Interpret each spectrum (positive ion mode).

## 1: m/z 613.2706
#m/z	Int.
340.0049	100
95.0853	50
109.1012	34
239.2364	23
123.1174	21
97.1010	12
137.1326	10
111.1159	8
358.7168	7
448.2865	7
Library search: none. No formula scored well. Low-mass fragments fit 137.1326 C10H17+, 123.1174 C9H15+, 111.1159 C8H15+, 109.1012 C8H13+, 97.1010 C7H13+, 95.0853 C7H11+. RT = 2831 s

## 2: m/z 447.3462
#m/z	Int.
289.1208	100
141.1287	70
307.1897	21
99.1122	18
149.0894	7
Tentative composition C28H47O4+. Much of the strong signal is not assigned to this ion. RT = 2861 s

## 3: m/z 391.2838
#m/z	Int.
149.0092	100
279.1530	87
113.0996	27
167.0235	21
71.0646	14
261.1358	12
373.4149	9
Tentative composition C24H39O4+. A better scan would help confirm this. Much of the strong signal is not assigned to this ion. RT = 2861 s

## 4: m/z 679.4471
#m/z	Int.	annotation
511.2608	100	C30H40O5P+
567.3235	72	C34H48O5P+
495.2659	28	C30H40O4P+
184.0735	20
439.2032	20	C26H32O4P+
623.3867	19	C38H56O5P+ loss of C4H8
455.1981	10	C26H32O5P+
551.3286	9	C34H48O4P+
493.2501	8	C30H38O4P+
549.3122	7	C34H46O4P+
Tentative composition C42H64O5P+. Estimated probability 0.53. RT = 2874 s.
Possible structures for C42H63O5P [M+H]+ (probability): CC(C)(C)c1ccc(OP(=O)(Oc2ccc(C(C)(C)C)cc2C(C)(C)C)Oc2ccc(C(C)(C)CO)cc2C(C)(C)C)c(C(C)(C)C)c1 (in silico), p=14%; not listed, p=86%

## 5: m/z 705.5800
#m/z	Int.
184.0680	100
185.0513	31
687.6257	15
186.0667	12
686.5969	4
Tentative composition C40H82O7P+. Much of the strong signal is not assigned to this ion. RT = 3022 s

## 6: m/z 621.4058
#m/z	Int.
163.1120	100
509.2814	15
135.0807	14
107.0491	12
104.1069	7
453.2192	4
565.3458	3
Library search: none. No formula scored well. Low-mass fragments fit 163.1120 C11H15O+, 135.0807 C9H11O+, 104.1069 C5H14NO+. RT = 3024 s

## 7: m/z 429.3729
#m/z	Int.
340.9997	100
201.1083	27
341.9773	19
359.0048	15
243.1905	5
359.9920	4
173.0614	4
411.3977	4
Reads as siloxane background ion. A better scan would help confirm this. Estimated probability 0.93. RT = 3040 s

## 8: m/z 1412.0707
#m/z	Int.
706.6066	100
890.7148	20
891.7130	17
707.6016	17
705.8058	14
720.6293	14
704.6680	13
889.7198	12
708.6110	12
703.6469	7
Tentative composition C76H153N2O16P2+. Another ion of the same compound would help confirm this. Much of the strong signal is not assigned to this ion. RT = 3048 s

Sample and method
Species: Homo sapiens
Mass spectrometer: LTQ Orbitrap Velos
Preparation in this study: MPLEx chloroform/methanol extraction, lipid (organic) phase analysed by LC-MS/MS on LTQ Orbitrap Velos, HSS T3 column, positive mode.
Sample metadata: extract: MPLEx chloroform phase (lipids); time: 48 h; treatment: mock infection; material: primary human microvascular endothelial cells; method: lipidomics, positive mode, HSS T3 column, LTQ Orbitrap Velos
Dataset: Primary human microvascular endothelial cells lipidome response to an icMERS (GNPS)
Tags: omics, lipidomics, MERS-CoV
